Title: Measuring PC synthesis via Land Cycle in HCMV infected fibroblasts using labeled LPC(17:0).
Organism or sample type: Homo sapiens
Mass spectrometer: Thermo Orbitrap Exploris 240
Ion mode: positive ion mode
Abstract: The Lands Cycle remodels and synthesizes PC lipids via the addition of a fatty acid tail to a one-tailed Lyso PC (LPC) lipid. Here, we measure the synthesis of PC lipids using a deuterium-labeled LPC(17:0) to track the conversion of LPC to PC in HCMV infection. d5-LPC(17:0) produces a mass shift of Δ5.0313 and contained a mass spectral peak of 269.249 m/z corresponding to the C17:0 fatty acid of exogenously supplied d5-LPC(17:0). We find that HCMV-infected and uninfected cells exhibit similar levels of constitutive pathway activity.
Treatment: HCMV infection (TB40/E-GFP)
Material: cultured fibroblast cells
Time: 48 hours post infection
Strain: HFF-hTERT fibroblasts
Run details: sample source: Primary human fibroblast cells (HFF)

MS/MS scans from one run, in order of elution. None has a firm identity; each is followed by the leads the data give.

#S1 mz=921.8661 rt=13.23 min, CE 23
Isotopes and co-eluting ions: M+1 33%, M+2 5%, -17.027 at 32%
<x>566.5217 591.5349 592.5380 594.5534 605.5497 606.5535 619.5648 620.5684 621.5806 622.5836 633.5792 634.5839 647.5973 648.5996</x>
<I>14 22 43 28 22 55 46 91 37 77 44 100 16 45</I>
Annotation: The ion is C58H114NO6+. The selected precursor is its M+1 isotope peak.

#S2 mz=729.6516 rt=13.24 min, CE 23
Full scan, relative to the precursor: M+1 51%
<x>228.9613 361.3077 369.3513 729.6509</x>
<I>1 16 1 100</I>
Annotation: A weak lead: CE 22:1, C49H86O2, [M+Na]+. This scan alone may not settle the call. (p = 0.67).
Annotated peaks: 729.6509 = C49H86NaO2+ (precursor); 369.3513 = C27H45+; 361.3077 = C22H42NaO2+

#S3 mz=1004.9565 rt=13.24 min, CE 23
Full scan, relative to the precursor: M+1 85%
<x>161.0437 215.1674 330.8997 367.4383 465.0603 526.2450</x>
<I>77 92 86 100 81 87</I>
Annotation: Ion formula probably C64H126NO6+. This scan alone may not settle the call. Much of the strong signal is not assigned to this ion.

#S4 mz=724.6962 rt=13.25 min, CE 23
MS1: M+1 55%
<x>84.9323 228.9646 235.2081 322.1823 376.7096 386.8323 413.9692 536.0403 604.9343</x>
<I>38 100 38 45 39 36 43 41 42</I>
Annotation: Ion formula probably C49H90NO2+. This ion alone may not settle the call. Much of the strong signal is not assigned to this ion.

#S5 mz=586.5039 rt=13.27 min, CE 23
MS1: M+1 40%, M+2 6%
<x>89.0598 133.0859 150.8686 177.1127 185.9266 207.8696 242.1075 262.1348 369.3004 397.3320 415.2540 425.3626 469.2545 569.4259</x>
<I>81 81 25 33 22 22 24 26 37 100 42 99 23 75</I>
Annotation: Ion formula probably C34H68NO6+.
Annotated peaks: 425.3626 = C26H49O4+ (loss of C8H19NO2); 397.3320 = C24H45O4+ (loss of C10H23NO2); 369.3004 = C22H41O4+

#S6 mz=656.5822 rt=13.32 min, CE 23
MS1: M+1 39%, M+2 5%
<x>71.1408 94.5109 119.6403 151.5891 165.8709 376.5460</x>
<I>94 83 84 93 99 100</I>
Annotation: Ion formula probably C39H78NO6+. This scan alone may not settle the call. Much of the strong signal is not assigned to this ion.

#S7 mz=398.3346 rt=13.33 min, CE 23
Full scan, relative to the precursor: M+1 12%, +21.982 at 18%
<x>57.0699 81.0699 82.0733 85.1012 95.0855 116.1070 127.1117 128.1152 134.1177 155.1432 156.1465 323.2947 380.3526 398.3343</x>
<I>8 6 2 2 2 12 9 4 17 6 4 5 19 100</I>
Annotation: The ion is C24H45O4+. The selected precursor is its M+1 isotope peak.

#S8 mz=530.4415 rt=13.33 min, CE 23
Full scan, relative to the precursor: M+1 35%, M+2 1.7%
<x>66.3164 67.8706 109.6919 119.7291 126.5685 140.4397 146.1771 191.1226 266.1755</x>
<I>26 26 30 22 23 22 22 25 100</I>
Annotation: The ion is C30H60NO6+. This scan alone may not settle the call. Much of the strong signal is not assigned to this ion.
